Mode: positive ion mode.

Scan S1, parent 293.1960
# DOMINANT (>33%)
155.107 [C9H15O2+] 215.107 233.117 261.113 275.165
# INTERMEDIATE (8-33%)
83.086 [C6H11+] 89.060 [C4H9O2+] 111.081 [C7H11O+] 133.101 [C10H13+] 145.101 [C11H13+] 151.097 [C6H15O4+] 159.081 [C11H11O+] 159.117 [C12H15+] 173.096 187.112 191.107 [C12H15O2+] 201.091 219.102 233.154 247.133 257.127 275.129
-> C14H29O6+; most likely C14H28O6 as [M+H]+. No structure assigned. Estimated probability 0.86. Eluted at 414 s.

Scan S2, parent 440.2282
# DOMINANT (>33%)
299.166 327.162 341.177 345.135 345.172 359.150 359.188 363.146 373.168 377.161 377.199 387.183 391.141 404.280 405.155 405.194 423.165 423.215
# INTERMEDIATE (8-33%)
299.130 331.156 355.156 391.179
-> Ion formula C22H34NO8+; adduct and structure open. A better scan would help confirm this. Eluted at 393 s.

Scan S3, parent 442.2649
# DOMINANT (>33%)
117.055 [C5H9O3+] 141.091 [C8H13O2+]
# INTERMEDIATE (8-33%)
115.076 [C6H11O2+] 329.138 347.149 375.143 389.158 407.169 410.227
# MINOR (<8%)
99.044 [C5H7O2+] 127.076 [C7H11O2+] 269.117 283.132 287.128 301.143 315.123 357.132 361.164 365.160 379.175 393.156 425.183
-> C19H40NO10+; most likely C19H36O10 as [M+NH4]+. No structure assigned. Likely class: Carboxylic acids and derivatives. Estimated probability 0.88. Eluted at 382 s.

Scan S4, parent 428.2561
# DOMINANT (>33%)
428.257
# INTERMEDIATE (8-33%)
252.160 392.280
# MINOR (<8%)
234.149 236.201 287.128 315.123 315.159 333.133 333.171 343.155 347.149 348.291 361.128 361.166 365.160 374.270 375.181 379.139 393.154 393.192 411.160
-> Losses from the precursor: HCl to 392.280, HPO3 to 348.291. Eluted at 388 s.

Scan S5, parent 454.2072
# DOMINANT (>33%)
313.144 [C19H21O4+] 341.139 [C20H21O5+] 359.149 [C20H23O6+ (C2H9NO3 lost)] 373.165 [C21H25O6+ (CH7NO3 lost)] 387.144 [C21H23O7+ (CH9NO2 lost)] 391.176 [C21H27O7+ (CH5NO2 lost)] 401.159 [C22H25O7+ (2 H2O + NH3 lost)] 401.198 405.154 [C21H25O8+ (CH7NO lost)] 419.166 437.180 [C22H29O9+ (NH3 lost)]
# INTERMEDIATE (8-33%)
159.081 [C11H11O+] 281.117 295.133 [C19H19O3+] 299.128 331.154 [C19H23O5+] 341.176 [C21H25O4+] 355.154 [C21H23O5+ (CH9NO4 lost)] 369.132 373.203 377.160 [C20H25O7+ (C2H7NO2 lost)] 419.211
-> C22H32NO9+; most likely C22H28O9 as [M+NH4]+. No structure assigned. Estimated probability 0.97. Eluted at 381 s.

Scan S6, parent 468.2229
# DOMINANT (>33%)
267.139 309.149 [C20H21O3+] 327.160 [C20H23O4+] 355.155 [C21H23O5+] 369.171 [C22H25O5+ (CH9NO4 lost)] 373.166 [C21H25O6+ (C2H9NO3 lost)] 383.149 [C22H23O6+ (CH11NO3 lost)] 387.182 401.164 405.199 [C18H31NO9+•] 415.174 [C23H27O7+ (2 H2O + NH3 lost)] 419.178 433.191 451.205
# INTERMEDIATE (8-33%)
135.081 [C9H11O+] 295.133 299.128 313.144 341.138 [C20H21O5+] 359.149 [C20H23O6+] 373.127 433.142
-> Ion formula C23H34NO9+; adduct and structure open. Estimated probability 0.99. Eluted at 378 s.

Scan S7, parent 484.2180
# DOMINANT (>33%)
104.107 109.065 [C7H9O+] 123.081 [C8H11O+] 141.091 [C8H13O2+] 283.133 311.128 325.143 [C20H21O4+] 329.139 343.154 [C20H23O5+] 357.133 [C20H21O6+] 371.149 [C21H23O6+] 389.158 399.138 403.175 [C22H27O7+ (CH7NO3 lost)] 407.170 [C21H27O8+ (C2H7NO2 lost)] 417.149 421.185 431.158 431.209 435.162 449.175 467.193 [C23H31O10+ (NH3 lost)]
-> Ion formula C23H34NO10+; adduct and structure open. Estimated probability 1.00. Eluted at 397 s.

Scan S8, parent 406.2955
# DOMINANT (>33%)
406.296 [C24H40NO4+ precursor]
# INTERMEDIATE (8-33%)
256.155 [C13H22NO4+] 371.149 371.186 388.285 [C24H38NO3+ (H2O lost)] 389.159 389.198
# MINOR (<8%)
79.054 [C6H7+] 81.070 [C6H9+] 93.070 [C7H9+] 95.049 [C6H7O+] 95.086 [C7H11+] 105.070 [C8H9+] 107.086 [C8H11+] 133.101 [C10H13+] 158.081 [C7H12NO3+] 180.138 [C11H18NO+] 311.092 325.179 343.153 353.177 374.200
-> C24H40NO4+; most likely C24H39NO4 as [M+H]+. No structure assigned. Estimated probability 0.80. Eluted at 403 s.

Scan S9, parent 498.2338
# DOMINANT (>33%)
93.070 [C7H9+] 105.070 [C8H9+] 107.086 [C8H11+] 109.065 [C7H9O+] 119.086 [C9H11+] 121.101 [C9H13+] 135.080 [C9H11O+] 147.081 [C10H11O+] 149.096 [C10H13O+] 171.117 [C13H15+] 325.143 343.154 357.170 [C21H25O5+] 367.153 385.163 403.177 413.154 417.191 [C23H29O7+ (CH7NO3 lost)] 431.170 [C23H27O8+ (CH9NO2 lost)] 445.178 449.183 463.195
-> C24H36NO10+; most likely C24H32O10 as [M+NH4]+. No structure assigned. Estimated probability 0.97. Eluted at 416 s.

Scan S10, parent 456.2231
# DOMINANT (>33%)
283.133 297.149 [C19H21O3+] 301.144 315.159 [C19H23O4+] 329.138 [C19H21O5+] 343.155 [C20H23O5+] 347.149 [C19H23O6+] 361.127 361.165 [C20H25O6+ (C2H9NO3 lost)] 371.149 [C21H23O6+ (CH11NO3 lost)] 375.181 [C21H27O6+ (CH7NO3 lost)] 389.160 [C21H25O7+ (CH9NO2 lost)] 393.196 403.174 407.175 421.189 439.205
# INTERMEDIATE (8-33%)
255.138 287.128 325.144 [C20H21O4+] 357.170 [C21H25O5+ (CH9NO4 lost)] 379.179
-> C22H34NO9+; most likely C22H30O9 as [M+NH4]+. No structure assigned. Estimated probability 0.97. Eluted at 397 s.

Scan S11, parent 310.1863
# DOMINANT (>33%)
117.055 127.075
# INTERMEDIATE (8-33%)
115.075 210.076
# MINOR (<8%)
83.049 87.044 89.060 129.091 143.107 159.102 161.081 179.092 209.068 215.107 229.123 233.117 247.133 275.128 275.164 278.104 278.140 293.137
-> By mass alone: 117.055 C5H9O3+, 115.075 C6H11O2+. Ranked ion formulas (unconfirmed): C13H28NO7+, score 0.47. Eluted at 383 s.

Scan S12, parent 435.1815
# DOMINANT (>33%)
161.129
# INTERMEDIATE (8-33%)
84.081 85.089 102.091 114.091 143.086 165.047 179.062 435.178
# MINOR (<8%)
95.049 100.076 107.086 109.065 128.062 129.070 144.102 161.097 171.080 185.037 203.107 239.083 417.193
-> By mass alone: 161.129 C7H17N2O2+, 144.102 C7H14NO2+, 143.086 C11H11+, 129.070 C10H9+, 114.091 C6H12NO+, 102.091 C5H12NO+, 84.081 C5H10N+. Commonly read as 84.081 (lysine or pipecolate immonium), though other structures fit. Eluted at 401 s.

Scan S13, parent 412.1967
# DOMINANT (>33%)
83.049 [C5H7O+] 95.049 [C6H7O+] 125.060 [C7H9O2+] 143.070 [C7H11O3+] 165.091 [C10H13O2+] 183.102 [C10H15O3+] 201.112 [C10H17O4+]
# INTERMEDIATE (8-33%)
95.086 [C7H11+] 97.065 [C6H9O+] 107.086 [C8H11+] 109.065 [C7H9O+] 121.101 [C9H13+] 123.081 [C8H11O+] 137.096 [C9H13O+] 139.112 [C9H15O+] 207.102 [C12H15O3+] 214.144 [C11H20NO3+] 285.184 [C19H25O2+] 301.144 [C18H21O4+] 319.155 [C18H23O5+ (C2H7NO3 lost)] 347.149 [C19H23O6+ (CH7NO2 lost)] 379.176
-> Ion formula C20H30NO8+; adduct and structure open. A better scan would help confirm this. Estimated probability 0.96. Eluted at 408 s.

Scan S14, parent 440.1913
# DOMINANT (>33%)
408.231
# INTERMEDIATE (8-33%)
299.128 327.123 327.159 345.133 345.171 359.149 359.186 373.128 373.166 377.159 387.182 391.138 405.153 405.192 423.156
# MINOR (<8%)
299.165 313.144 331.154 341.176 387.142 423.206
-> C21H30NO9+; most likely C21H26O9 as [M+NH4]+. No structure assigned. Much of the strong signal is not assigned to this ion. Eluted at 382 s.

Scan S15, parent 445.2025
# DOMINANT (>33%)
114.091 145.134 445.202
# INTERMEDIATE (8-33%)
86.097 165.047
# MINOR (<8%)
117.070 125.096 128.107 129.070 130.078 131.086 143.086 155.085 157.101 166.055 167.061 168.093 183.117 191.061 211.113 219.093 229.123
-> By mass alone: 145.134 C7H17N2O+, 131.086 C10H11+, 128.107 C7H14NO+, 114.091 C6H12NO+, 86.097 C5H12N+. Commonly read as 86.097 (leucine or isoleucine immonium), though other structures fit. Eluted at 410 s.

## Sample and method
Source given for the study: Ocean Environmental Samples
MS platform: Q Exactive
Method: Q Exactive
Title: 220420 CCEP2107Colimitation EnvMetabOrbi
